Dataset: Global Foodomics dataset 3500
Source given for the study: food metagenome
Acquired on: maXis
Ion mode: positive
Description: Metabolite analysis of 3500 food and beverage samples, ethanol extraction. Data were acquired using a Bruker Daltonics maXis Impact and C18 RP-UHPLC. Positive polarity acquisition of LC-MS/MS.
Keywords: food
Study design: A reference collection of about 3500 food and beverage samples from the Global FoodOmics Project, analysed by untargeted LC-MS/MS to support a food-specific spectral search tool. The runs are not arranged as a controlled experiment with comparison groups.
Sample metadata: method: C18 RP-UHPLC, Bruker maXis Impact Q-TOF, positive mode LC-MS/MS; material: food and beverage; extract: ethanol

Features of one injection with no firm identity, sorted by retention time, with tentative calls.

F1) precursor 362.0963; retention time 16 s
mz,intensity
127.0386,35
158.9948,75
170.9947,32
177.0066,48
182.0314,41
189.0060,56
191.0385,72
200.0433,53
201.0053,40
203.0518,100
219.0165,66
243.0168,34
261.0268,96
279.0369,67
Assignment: Ion formula probably C14H17N3NaO7+. Another ion of the same compound would help confirm this. Estimated probability 0.68.
Peak assignments: m/z 127.0386 C6H7O3+ | m/z 182.0314 C8H5N3NaO+ | m/z 200.0433 C8H7N3NaO2+ | m/z 203.0518 C6H12NaO6+

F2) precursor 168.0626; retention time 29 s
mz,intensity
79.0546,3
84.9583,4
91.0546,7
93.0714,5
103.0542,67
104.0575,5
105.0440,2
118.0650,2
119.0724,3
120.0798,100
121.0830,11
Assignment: Small ions: 91.0546 C7H7+. Formula: undetermined. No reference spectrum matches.

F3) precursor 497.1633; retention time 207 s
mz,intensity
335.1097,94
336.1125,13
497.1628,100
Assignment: Tentatively 4-Allyl-o-phenylenebis(beta-D-glucopyranoside), C=CCc1ccc(OC2OC(CO)C(O)C(O)C2O)c(OC2OC(CO)C(O)C(O)C2O)c1 or a related isomer (C21H30O12, [M+Na]+). Likely class: Organooxygen compounds. Estimated probability 0.60.
Peak assignments: m/z 335.1097 C15H20NaO7+ | m/z 497.1628 C21H30NaO12+ precursor
Candidates for C21H30O12 [M+Na]+, with the chance of each: 4-Allyl-o-phenylenebis(beta-D-glucopyranoside), C=CCc1ccc(OC2OC(CO)C(O)C(O)C2O)c(OC2OC(CO)C(O)C(O)C2O)c1 60% | C=Cc1cc(OC2OC(CO)C(O)C(O)C2O)c(OC2OC(CO)C(O)C(O)C2O)cc1C 5% | other 35%

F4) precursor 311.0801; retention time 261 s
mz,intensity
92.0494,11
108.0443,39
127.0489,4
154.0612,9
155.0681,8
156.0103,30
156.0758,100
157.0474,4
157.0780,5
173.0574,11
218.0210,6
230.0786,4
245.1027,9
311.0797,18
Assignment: [M+H]+ of C12H14N4O4S, probably Sulfadimethoxine, COc1cc(NS(=O)(=O)c2ccc(N)cc2)nc(OC)n1. Likely class: Benzene and substituted derivatives. Estimated probability 0.79.
Peak assignments: m/z 92.0494 C6H6N+ (piece *c1ccc(N)cc1) | m/z 108.0443 C6H6NO+ | m/z 127.0489 C5H7N2O2+ | m/z 154.0612 C6H8N3O2+ (piece *Nc1cc(OC)nc(OC)n1) | m/z 156.0103 C6H6NO2S+ (piece *S(=O)(=O)c1ccc(N)cc1) | m/z 156.0758 C6H10N3O2+ (piece *Nc1cc(OC)nc(OC)n1) | m/z 173.0574 C9H7N3O+• | m/z 218.0210 C6H8N3O4S+ (piece *S(=O)(=O)Nc1cc(OC)nc(OC)n1) | m/z 245.1027 C12H13N4O2+ | m/z 311.0797 C12H15N4O4S+ precursor
Candidates for C12H14N4O4S [M+H]+, with the chance of each: Sulfadimethoxine, COc1cc(NS(=O)(=O)c2ccc(N)cc2)nc(OC)n1 79% | sulphamoprine, COc1cc(OC)nc(NS(=O)(=O)c2ccc(N)cc2)n1 9% | Sulfadoxine, COc1ncnc(NS(=O)(=O)c2ccc(N)cc2)c1OC 5% | other 7%

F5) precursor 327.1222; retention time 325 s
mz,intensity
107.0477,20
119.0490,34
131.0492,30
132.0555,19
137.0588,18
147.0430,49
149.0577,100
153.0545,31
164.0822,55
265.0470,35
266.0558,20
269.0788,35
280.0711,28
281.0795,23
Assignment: C19H19O5+; most likely C19H18O5 as [M+H]+. No structure assigned. Estimated probability 0.79.
Peak assignments: m/z 107.0477 C7H7O+ | m/z 119.0490 C8H7O+ | m/z 131.0492 C9H7O+ | m/z 132.0555 C9H8O+• | m/z 137.0588 C8H9O2+ | m/z 147.0430 C9H7O2+ | m/z 153.0545 C8H9O3+ | m/z 164.0822 C10H12O2+• | m/z 265.0470 C16H9O4+ | m/z 266.0558 C16H10O4+• | m/z 269.0788 C16H13O4+ | m/z 280.0711 C17H12O4+• | m/z 281.0795 C17H13O4+

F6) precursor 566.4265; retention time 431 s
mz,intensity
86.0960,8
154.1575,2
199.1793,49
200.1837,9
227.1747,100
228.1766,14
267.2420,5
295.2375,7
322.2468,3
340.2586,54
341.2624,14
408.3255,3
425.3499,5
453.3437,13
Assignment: Tentatively Viscumamide, CCC(C)C1NC(=O)C(CC(C)C)NC(=O)C(C(C)CC)NC(=O)C(CC(C)C)NC(=O)C(CC(C)C)NC1=O or a related isomer (C30H55N5O5, [M+H]+). Likely class: Carboxylic acids and derivatives. Estimated probability 0.52.
Peak assignments: m/z 86.0960 C5H12N+ | m/z 199.1793 C11H23N2O+ | m/z 227.1747 C12H23N2O2+ | m/z 267.2420 C16H31N2O+ | m/z 295.2375 C17H31N2O2+ | m/z 340.2586 C18H34N3O3+
Candidates for C30H55N5O5 [M+H]+, with the chance of each: CC(C)CC1NC(=O)C(CC(C)C)NC(=O)C(CC(C)C)NC(=O)C(CC(C)C)NC(=O)C(CC(C)C)NC1=O 19% | Viscumamide, CCC(C)C1NC(=O)C(CC(C)C)NC(=O)C(C(C)CC)NC(=O)C(CC(C)C)NC(=O)C(CC(C)C)NC1=O 13% | Clavatustide C, CCC(C)C1NC(=O)C(CC(C)C)NC(=O)C(CC(C)C)NC(=O)C(CC(C)C)NC(=O)C(C(C)CC)NC1=O 7% | Cyclo-(L-Ile-Leu-Leu-Leu-Leu), CCC(C)C1NC(=O)C(CC(C)C)NC(=O)C(CC(C)C)NC(=O)C(CC(C)C)NC(=O)C(CC(C)C)NC1=O 7% | other 54%

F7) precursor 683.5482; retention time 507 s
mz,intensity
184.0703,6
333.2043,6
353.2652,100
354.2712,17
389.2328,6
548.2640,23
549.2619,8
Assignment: Ion formula probably C38H76NaO8+. A better scan would help confirm this. Estimated probability 0.83.

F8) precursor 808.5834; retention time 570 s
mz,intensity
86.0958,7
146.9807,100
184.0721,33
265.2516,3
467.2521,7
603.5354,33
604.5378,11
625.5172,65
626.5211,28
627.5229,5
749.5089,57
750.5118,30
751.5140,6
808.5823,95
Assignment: C44H84NNaO8P+; most likely C44H84NO8P as [M+Na]+. No structure assigned. Likely class: Glycerophospholipids. Estimated probability 0.71.
Peak assignments: m/z 86.0958 C5H12N+ | m/z 146.9807 C2H5NaO4P+ | m/z 467.2521 C23H41NaO6P+ | m/z 749.5089 C41H75NaO8P+ | m/z 750.5118 C41H76NaO8P+•

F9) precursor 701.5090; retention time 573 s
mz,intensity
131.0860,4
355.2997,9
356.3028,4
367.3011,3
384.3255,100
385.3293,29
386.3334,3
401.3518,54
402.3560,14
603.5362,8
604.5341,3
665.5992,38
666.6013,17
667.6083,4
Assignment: Ion formula probably C39H74O8P+. A better scan would help confirm this.

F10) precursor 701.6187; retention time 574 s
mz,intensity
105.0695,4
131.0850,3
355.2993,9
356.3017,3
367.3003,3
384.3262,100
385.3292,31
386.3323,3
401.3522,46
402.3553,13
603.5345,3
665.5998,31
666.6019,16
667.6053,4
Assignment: Ion formula probably C44H81N2O4+. Likely class: Fatty Acyls. Estimated probability 0.67.
Peak assignments: m/z 105.0695 C8H9+ | m/z 355.2993 C25H39O+ | m/z 384.3262 C26H42NO+ | m/z 401.3522 C26H45N2O+ | m/z 665.5998 C44H77N2O2+ | m/z 666.6019 C44H78N2O2+•
Candidates for C44H80N2O4 [M+H]+, with the chance of each: CCCCCCC(O)CCCCCCCCCCC(=O)NCc1cccc(CNC(=O)CCCCCCCCCCC(O)CCCCCC)c1 28% | CCCCCCC(O)CCCCCCCCCCC(=O)NCc1ccc(CNC(=O)CCCCCCCCCCC(O)CCCCCC)cc1 17% | CCCCCCCC(O)CCCCCCCCCC(=O)NCc1cccc(CNC(=O)CCCCCCCCCC(O)CCCCCCC)c1 3% | other 52%

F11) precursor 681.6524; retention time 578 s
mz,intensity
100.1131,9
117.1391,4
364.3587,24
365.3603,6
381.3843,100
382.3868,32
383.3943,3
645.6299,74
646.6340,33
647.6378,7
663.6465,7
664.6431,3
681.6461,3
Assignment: Tentatively CCCCCCC(O)CCCCCCCCCCC(=O)NCCCCCCNC(=O)CCCCCCCCCCC(O)CCCCCC or a related isomer (C42H84N2O4, [M+H]+). Likely class: Fatty Acyls. Estimated probability 0.51.
Peak assignments: m/z 364.3587 C24H46NO+ | m/z 381.3843 C24H49N2O+ | m/z 645.6299 C42H81N2O2+ | m/z 681.6461 C42H85N2O4+ precursor
Candidates for C42H84N2O4 [M+H]+, with the chance of each: CCCCCCC(O)CCCCCCCCCCC(=O)NCCCCCCNC(=O)CCCCCCCCCCC(O)CCCCCC 51% | CCCCCCCCC(O)CCCCCCCCC(=O)NCCCCCCNC(=O)CCCCCCCCC(O)CCCCCCCC 4% | other 45%

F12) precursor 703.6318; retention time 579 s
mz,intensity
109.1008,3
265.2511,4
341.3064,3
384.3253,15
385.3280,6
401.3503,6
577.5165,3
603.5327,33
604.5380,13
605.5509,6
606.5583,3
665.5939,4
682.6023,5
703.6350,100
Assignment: Tentatively CCCCCCCCC=CCCCCCCCC(=O)OCC(CN1CCN(C)CC1)OC(=O)CCCCCCCC=CCCCCCCCC or a related isomer (C44H82N2O4, [M+H]+). A better scan would help confirm this. Estimated probability 0.65.
Peak assignments: m/z 109.1008 C8H13+ | m/z 265.2511 C18H33O+ | m/z 384.3253 C26H42NO+ | m/z 401.3503 C26H45N2O+ | m/z 577.5165 C37H69O4+ | m/z 603.5327 C39H71O4+ | m/z 606.5583 C42H72NO+ | m/z 703.6350 C44H83N2O4+ precursor
Candidates for C44H82N2O4 [M+H]+, with the chance of each: CCCCCCCCC=CCCCCCCCC(=O)OCC(CN1CCN(C)CC1)OC(=O)CCCCCCCC=CCCCCCCCC 65% | other 35%

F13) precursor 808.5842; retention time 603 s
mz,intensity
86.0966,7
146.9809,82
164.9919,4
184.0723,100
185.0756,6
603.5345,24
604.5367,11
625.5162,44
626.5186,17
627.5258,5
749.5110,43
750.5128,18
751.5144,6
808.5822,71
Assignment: Ion formula probably C44H84NNaO8P+. Likely class: Glycerophospholipids. Another ion of the same compound would help confirm this. Estimated probability 0.87.
Peak assignments: m/z 86.0966 C5H12N+ | m/z 146.9809 C2H5NaO4P+ | m/z 749.5110 C41H75NaO8P+ | m/z 808.5822 C44H84NNaO8P+ precursor

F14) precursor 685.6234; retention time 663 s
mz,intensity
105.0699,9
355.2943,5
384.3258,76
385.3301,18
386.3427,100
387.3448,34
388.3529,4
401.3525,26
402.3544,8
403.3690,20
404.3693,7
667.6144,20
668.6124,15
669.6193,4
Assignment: Ion formula probably C44H81N2O3+. Estimated probability 0.59.
Peak assignments: m/z 105.0699 C8H9+ | m/z 355.2943 C20H39N2O3+ | m/z 384.3258 C26H42NO+ | m/z 386.3427 C26H44NO+ | m/z 401.3525 C26H45N2O+ | m/z 403.3690 C26H47N2O+ | m/z 667.6144 C44H79N2O2+
Candidates for C44H80N2O3 [M+H]+, with the chance of each: CCCCCCCCCCCCCCCCCC(=O)NCc1cccc(CNC(=O)CCCCCCCCCCC(O)CCCCCC)c1 26% | other 74%

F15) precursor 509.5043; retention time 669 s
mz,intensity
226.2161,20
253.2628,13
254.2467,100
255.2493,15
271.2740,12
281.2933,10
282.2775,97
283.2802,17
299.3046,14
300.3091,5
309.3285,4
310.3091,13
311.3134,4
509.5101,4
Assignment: Tentatively N-[2-(tetradecanoylamino)ethyl]hexadecanamide, CCCCCCCCCCCCCCCC(=O)NCCNC(=O)CCCCCCCCCCCCC or a related isomer (C32H64N2O2, [M+H]+). Likely class: Fatty Acyls. Estimated probability 0.50.
Peak assignments: m/z 226.2161 C14H28NO+ | m/z 253.2628 C16H33N2+ | m/z 254.2467 C16H32NO+ | m/z 271.2740 C16H35N2O+ | m/z 281.2933 C18H37N2+ | m/z 282.2775 C18H36NO+ | m/z 299.3046 C18H39N2O+ | m/z 310.3091 C20H40NO+
Candidates for C32H64N2O2 [M+H]+, with the chance of each: N-[2-(tetradecanoylamino)ethyl]hexadecanamide, CCCCCCCCCCCCCCCC(=O)NCCNC(=O)CCCCCCCCCCCCC 50% | other 50%

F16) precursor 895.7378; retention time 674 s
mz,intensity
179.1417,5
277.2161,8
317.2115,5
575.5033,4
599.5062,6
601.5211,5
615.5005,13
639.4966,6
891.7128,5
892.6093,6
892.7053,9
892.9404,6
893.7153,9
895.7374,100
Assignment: Formula: undetermined. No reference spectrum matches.

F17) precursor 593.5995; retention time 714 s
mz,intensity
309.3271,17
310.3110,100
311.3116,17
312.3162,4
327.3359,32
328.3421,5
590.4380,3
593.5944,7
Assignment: [M+H]+ of C38H76N2O2; probably CCCCCCCCCCCCCCCCCC(=O)NCCNC(=O)CCCCCCCCCCCCCCCCC or a near isomer. Likely class: Fatty Acyls. Estimated probability 0.75.
Peak assignments: m/z 309.3271 C20H41N2+ | m/z 310.3110 C20H40NO+ | m/z 327.3359 C20H43N2O+ | m/z 593.5944 C38H77N2O2+ precursor
Candidates for C38H76N2O2 [M+H]+, with the chance of each: CCCCCCCCCCCCCCCCCC(=O)NCCNC(=O)CCCCCCCCCCCCCCCCC 75% | other 25%

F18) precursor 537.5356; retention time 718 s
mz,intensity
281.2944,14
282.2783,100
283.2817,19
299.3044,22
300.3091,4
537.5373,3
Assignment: Tentatively N-[2-(hexadecanoylamino)ethyl]hexadecanamide, CCCCCCCCCCCCCCCC(=O)NCCNC(=O)CCCCCCCCCCCCCCC or a related isomer (C34H68N2O2, [M+H]+). Likely class: Fatty Acyls. Estimated probability 0.68.
Peak assignments: m/z 281.2944 C18H37N2+ | m/z 282.2783 C18H36NO+ | m/z 299.3044 C18H39N2O+ | m/z 537.5373 C34H69N2O2+ precursor
Candidates for C34H68N2O2 [M+H]+, with the chance of each: N-[2-(hexadecanoylamino)ethyl]hexadecanamide, CCCCCCCCCCCCCCCC(=O)NCCNC(=O)CCCCCCCCCCCCCCC 68% | other 32%

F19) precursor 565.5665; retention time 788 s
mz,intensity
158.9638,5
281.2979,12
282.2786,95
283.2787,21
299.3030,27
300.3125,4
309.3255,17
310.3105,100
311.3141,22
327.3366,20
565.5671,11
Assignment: Tentatively N-[2-(hexadecanoylamino)ethyl]octadecanamide, CCCCCCCCCCCCCCCCCC(=O)NCCNC(=O)CCCCCCCCCCCCCCC or a related isomer (C36H72N2O2, [M+H]+). Likely class: Fatty Acyls. Estimated probability 0.56.
Peak assignments: m/z 282.2786 C18H36NO+ | m/z 299.3030 C18H39N2O+ | m/z 309.3255 C20H41N2+ | m/z 310.3105 C20H40NO+ | m/z 327.3366 C20H43N2O+ | m/z 565.5671 C36H73N2O2+ precursor
Candidates for C36H72N2O2 [M+H]+, with the chance of each: N-[2-(hexadecanoylamino)ethyl]octadecanamide, CCCCCCCCCCCCCCCCCC(=O)NCCNC(=O)CCCCCCCCCCCCCCC 56% | other 44%

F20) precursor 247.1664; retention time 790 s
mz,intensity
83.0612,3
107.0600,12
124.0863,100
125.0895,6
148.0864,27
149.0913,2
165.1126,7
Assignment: Ion formula probably C12H19N6+. Estimated probability 0.74.
Peak assignments: m/z 107.0600 C6H7N2+ | m/z 124.0863 C6H10N3+ | m/z 148.0864 C8H10N3+ | m/z 165.1126 C8H13N4+

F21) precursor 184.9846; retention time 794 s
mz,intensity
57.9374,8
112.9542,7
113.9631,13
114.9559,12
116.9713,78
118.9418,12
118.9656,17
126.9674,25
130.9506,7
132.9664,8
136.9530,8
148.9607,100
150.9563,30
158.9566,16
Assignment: Reads as inorganic or metal-containing ion. Estimated probability 0.80.

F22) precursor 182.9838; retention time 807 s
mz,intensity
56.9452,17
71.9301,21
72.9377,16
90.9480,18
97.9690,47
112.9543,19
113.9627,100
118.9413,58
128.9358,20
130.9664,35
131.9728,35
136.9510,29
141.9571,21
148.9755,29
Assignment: Reads as inorganic or metal-containing ion. Estimated probability 0.80.
